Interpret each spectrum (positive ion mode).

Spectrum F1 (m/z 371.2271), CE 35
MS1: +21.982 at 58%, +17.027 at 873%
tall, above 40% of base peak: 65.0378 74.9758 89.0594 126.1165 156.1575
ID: Ion formula C16H35O9+; adduct and structure open. This scan alone may not settle the call. Much of the strong signal is not assigned to this ion. Elutes at 81 s.

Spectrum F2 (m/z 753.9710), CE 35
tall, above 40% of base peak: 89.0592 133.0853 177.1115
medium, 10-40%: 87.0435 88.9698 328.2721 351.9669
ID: Not annotated. The spectrum may be mixed. Elutes at 82 s.

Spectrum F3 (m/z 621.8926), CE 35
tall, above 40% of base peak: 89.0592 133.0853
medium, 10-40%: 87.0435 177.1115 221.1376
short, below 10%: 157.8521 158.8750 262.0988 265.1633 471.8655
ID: Unknown. The spectrum may be mixed. Elutes at 82 s.

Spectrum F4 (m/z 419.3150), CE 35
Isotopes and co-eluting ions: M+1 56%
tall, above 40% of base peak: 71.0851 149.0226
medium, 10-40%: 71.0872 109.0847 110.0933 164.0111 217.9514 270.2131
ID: Likely formula C26H42O4 ([M+H]+, ion C26H43O4+). Likely class: Benzene and substituted derivatives. (p = 0.74). Elutes at 83 s.
Peak formulas, by exact mass: 71.0851: C5H11+ | 149.0226: C8H5O3+
Ranked candidates for C26H42O4 [M+H]+: Diisononyl phthalate, CC(C)CCCCCCOC(=O)c1ccccc1C(=O)OCCCCCCC(C)C (30%) | other (70%)

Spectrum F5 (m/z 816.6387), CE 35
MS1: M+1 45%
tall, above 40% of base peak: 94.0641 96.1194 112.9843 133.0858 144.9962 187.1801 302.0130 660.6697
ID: Best ion formula, uncertain: C42H90NO13+. This scan alone may not settle the call. Elutes at 83 s.

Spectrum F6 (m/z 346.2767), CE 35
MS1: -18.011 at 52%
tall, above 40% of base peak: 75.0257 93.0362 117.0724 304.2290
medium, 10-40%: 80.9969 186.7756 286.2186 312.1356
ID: Precursor loses C3H6 to 304.2290. Ranked ion formulas (unconfirmed): C19H40NO2S+, score 0.49. Elutes at 83 s.

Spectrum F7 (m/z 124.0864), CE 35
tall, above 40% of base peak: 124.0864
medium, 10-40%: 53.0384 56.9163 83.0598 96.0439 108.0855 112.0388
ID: Ion formula C6H10N3+; adduct and structure open. This scan alone may not settle the call. The spectrum may be mixed. Elutes at 84 s.

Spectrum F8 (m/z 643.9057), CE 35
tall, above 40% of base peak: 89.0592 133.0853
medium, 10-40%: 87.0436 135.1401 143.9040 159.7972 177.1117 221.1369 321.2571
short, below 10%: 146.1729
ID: Unknown. The spectrum may be mixed. Elutes at 84 s.

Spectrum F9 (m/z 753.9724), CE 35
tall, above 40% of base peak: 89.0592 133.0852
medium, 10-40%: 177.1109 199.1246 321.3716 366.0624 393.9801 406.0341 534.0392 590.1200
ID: No confident match or formula. The spectrum may be mixed. Elutes at 85 s.

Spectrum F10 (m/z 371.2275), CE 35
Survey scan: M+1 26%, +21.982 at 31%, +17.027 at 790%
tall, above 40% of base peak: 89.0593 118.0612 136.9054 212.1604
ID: [M+H]+ of C16H34O9; best candidate, uncertain: Octaethylene glycol, OCCOCCOCCOCCOCCOCCOCCOCCO. This scan alone may not settle the call. (p = 0.61). Elutes at 86 s.
Peak formulas, by exact mass: 89.0593: C4H9O2+
Ranked candidates for C16H34O9 [M+H]+: Octaethylene glycol, OCCOCCOCCOCCOCCOCCOCCOCCO (61%) | other (39%)

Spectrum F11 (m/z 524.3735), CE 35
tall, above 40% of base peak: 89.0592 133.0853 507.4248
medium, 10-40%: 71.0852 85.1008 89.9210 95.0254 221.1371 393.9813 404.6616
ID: Unknown. The spectrum may be mixed. Elutes at 86 s.

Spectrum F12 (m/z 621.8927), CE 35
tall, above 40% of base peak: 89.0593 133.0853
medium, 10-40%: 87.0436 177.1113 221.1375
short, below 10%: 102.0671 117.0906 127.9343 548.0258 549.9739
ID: No annotation. The spectrum may be mixed. Elutes at 86 s.

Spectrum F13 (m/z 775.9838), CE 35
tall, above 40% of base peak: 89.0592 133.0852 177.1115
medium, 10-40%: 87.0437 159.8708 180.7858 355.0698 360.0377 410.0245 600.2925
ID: No annotation. The spectrum may be mixed. Elutes at 86 s.

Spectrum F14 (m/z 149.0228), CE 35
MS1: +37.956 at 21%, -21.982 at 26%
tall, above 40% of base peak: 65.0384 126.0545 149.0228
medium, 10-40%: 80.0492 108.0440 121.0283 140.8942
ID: Ion formula C8H5O3+; adduct and structure open. Elutes at 87 s.

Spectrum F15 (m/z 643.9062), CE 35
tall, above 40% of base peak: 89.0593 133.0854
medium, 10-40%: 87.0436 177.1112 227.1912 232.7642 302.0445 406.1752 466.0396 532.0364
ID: Not annotated. The spectrum may be mixed. Elutes at 87 s.

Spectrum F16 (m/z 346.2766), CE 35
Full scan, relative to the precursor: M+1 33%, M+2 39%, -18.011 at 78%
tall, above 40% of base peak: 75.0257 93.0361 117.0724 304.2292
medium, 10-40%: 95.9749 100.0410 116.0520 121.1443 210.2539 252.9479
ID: Precursor loses C3H6 to 304.2292. Ranked ion formulas (unconfirmed): C19H40NO2S+, score 0.48. Elutes at 87 s.

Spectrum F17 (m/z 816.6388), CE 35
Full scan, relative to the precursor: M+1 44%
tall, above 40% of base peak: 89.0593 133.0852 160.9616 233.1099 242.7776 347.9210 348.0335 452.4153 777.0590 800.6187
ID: Best ion formula, uncertain: C42H90NO13+. This scan alone may not settle the call. Much of the strong signal is not assigned to this ion. Elutes at 88 s.

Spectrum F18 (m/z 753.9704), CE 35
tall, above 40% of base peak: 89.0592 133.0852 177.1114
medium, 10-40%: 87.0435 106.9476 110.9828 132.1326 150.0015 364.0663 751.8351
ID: No annotation. The spectrum may be mixed. Elutes at 88 s.

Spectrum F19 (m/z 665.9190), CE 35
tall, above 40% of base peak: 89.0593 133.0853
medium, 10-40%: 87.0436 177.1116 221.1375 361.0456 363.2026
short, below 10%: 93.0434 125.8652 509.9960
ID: Unknown. The spectrum may be mixed. Elutes at 89 s.

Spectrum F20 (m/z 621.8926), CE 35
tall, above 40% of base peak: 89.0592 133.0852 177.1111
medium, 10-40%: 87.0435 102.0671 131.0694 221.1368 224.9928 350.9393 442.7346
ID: No annotation. The spectrum may be mixed. Elutes at 89 s.

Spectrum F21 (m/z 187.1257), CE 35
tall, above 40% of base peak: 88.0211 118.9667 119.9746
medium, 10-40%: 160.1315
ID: Ion formula C9H19N2S+; adduct and structure open. This scan alone may not settle the call. Much of the strong signal is not assigned to this ion. Elutes at 90 s.

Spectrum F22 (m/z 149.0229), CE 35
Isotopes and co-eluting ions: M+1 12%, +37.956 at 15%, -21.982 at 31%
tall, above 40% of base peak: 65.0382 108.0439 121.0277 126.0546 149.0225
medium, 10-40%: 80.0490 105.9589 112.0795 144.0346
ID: Ion formula C8H5O3+; adduct and structure open. Elutes at 90 s.

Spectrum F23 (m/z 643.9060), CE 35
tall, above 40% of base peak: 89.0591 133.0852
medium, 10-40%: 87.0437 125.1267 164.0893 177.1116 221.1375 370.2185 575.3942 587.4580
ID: No confident match or formula. The spectrum may be mixed. Elutes at 91 s.

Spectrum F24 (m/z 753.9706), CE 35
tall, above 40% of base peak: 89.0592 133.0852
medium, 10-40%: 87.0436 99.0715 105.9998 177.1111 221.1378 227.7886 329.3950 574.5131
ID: No confident match or formula. The spectrum may be mixed. Elutes at 91 s.

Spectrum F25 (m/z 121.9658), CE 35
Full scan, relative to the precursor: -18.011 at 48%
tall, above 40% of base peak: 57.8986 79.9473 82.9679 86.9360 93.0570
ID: Likely inorganic or metal-containing ion. (p = 0.65). Elutes at 92 s.

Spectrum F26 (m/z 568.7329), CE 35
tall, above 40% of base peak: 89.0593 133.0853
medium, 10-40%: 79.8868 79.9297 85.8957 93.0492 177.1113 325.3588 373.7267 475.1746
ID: Unassigned. The spectrum may be mixed. Elutes at 92 s.

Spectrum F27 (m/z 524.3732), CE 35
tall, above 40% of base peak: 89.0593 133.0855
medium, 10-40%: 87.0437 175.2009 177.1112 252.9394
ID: No annotation. The spectrum may be mixed. Elutes at 93 s.

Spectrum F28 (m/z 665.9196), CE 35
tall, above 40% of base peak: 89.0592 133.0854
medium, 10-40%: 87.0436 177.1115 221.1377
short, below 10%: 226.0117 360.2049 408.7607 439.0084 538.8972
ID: Unknown. The spectrum may be mixed. Elutes at 93 s.

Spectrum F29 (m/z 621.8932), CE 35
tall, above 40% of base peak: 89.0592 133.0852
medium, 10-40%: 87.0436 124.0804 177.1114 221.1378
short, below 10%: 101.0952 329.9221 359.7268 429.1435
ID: Not annotated. The spectrum may be mixed. Elutes at 94 s.

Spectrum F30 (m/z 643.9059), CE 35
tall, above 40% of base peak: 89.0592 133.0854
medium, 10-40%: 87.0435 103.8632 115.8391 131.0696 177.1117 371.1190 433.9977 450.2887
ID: Unknown. The spectrum may be mixed. Elutes at 94 s.

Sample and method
Species: Homo sapiens
Acquired on: Obitrap ID-X Tribrid
Clinical group: deceased body donor
Method: HILIC, positive ESI, metabolomics
Time: 219 days post-mortem
Material: tibial bone
Decomposition stage: Skeletonised
Dataset: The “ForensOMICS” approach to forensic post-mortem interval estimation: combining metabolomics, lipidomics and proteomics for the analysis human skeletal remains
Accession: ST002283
